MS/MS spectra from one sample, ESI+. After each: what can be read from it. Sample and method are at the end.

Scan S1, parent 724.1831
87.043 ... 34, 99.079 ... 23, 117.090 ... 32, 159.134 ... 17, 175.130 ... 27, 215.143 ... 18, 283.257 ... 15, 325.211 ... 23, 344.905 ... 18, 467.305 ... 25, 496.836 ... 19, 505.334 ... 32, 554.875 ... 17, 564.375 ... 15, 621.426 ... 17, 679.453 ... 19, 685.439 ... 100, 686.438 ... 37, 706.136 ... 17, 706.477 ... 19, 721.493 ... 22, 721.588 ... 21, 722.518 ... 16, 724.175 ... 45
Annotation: Fragments with one fitting formula: 117.090 C6H13O2+, 87.043 C4H7O2+. Elutes at 10.8 min.

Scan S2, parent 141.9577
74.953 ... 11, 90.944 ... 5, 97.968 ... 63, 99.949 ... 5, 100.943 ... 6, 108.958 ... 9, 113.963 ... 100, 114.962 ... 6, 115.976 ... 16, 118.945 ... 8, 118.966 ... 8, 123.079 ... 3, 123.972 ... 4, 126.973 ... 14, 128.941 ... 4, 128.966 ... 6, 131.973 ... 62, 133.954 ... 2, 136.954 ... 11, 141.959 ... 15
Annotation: Reads as inorganic or metal-containing ion. Elutes at 11.2 min.

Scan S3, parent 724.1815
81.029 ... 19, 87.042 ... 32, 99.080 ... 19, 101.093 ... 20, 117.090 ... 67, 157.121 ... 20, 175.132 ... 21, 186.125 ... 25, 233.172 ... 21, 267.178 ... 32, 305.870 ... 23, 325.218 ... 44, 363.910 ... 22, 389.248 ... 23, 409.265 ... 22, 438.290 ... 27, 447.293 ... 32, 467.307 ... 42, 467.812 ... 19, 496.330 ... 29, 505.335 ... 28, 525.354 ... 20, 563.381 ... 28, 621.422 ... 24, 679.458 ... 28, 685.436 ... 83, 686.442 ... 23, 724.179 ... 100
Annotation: Fragments with one fitting formula: 157.121 C9H17O2+, 117.090 C6H13O2+, 99.080 C6H11O+. Elutes at 10.9 min.

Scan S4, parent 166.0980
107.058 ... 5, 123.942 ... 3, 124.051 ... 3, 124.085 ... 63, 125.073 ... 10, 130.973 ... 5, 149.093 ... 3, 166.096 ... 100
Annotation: Likely formula C8H11N3O ([M+H]+, ion C8H12N3O+). This scan alone may not settle the call. Elutes at 10.9 min.
Fragment ions: 166.096 precursor | 124.085 C6H10N3+ loss of C2H2O

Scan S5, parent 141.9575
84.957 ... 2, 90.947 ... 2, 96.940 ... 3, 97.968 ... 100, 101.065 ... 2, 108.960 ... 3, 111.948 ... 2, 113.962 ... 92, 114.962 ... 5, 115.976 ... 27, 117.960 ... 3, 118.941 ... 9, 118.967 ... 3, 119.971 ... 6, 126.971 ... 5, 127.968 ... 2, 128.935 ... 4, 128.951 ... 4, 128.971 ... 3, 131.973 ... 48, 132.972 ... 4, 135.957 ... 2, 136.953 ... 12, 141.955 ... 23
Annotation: Reads as inorganic or metal-containing ion. Elutes at 11.2 min.

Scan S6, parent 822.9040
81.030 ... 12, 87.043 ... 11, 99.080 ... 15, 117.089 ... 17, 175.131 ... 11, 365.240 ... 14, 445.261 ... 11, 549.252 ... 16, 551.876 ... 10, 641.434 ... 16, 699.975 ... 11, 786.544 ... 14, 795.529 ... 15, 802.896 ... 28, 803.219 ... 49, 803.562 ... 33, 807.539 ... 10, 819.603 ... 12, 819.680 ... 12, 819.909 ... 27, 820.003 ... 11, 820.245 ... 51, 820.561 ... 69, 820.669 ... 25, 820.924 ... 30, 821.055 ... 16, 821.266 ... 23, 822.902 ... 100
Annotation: Fragments with one fitting formula: 99.080 C6H11O+, 87.043 C4H7O2+. Elutes at 10.8 min.

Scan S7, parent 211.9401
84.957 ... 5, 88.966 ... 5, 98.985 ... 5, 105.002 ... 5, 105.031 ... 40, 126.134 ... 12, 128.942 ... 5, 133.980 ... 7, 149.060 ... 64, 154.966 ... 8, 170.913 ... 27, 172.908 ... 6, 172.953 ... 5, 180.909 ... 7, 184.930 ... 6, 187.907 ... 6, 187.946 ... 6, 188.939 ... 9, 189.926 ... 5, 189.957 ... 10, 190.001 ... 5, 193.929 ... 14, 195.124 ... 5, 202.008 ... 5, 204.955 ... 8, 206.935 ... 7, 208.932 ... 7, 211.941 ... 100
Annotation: Reads as inorganic or metal-containing ion. Elutes at 11.2 min.

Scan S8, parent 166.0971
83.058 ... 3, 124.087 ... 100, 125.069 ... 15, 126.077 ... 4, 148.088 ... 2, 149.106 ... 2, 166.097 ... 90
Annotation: Likely formula C8H11N3O ([M+H]+, ion C8H12N3O+). Elutes at 11.0 min.
Fragment ions: 166.097 precursor | 125.069 C6H9N2O+ loss of C2H3N | 124.087 C6H10N3+ loss of C2H2O

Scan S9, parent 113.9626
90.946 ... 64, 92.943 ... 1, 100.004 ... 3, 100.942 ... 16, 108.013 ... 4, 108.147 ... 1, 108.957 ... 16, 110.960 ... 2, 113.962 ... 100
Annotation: Reads as inorganic or metal-containing ion. Elutes at 11.1 min.

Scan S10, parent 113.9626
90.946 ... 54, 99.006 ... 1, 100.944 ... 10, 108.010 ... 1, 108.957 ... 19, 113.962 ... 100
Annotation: Reads as inorganic or metal-containing ion. Elutes at 11.2 min.

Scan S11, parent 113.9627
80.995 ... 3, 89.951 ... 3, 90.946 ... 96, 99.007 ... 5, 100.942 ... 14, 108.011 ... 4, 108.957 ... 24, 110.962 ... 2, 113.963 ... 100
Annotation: Reads as inorganic or metal-containing ion. Elutes at 11.1 min.

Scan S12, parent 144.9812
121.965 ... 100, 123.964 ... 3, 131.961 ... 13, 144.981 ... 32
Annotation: Reads as inorganic or metal-containing ion. Elutes at 11.0 min.

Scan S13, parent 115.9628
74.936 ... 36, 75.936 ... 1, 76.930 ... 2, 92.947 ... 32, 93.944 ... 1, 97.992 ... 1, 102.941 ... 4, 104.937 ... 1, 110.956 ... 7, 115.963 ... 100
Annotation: Reads as inorganic or metal-containing ion. This scan alone may not settle the call. Elutes at 11.1 min.

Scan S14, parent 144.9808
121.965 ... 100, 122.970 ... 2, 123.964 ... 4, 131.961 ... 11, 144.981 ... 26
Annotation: Reads as inorganic or metal-containing ion. Elutes at 11.0 min.

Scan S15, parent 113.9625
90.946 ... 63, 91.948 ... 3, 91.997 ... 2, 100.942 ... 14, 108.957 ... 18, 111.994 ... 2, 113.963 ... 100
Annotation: Reads as inorganic or metal-containing ion. Elutes at 11.1 min.

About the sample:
Sample origin: Homo sapiens
MS platform: maXis
Study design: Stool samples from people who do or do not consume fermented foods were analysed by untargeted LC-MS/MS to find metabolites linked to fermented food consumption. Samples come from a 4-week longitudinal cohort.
Run details: material: feces
Data set: Danone fermentation study
Tags: fecal, fermentation, fermented foods
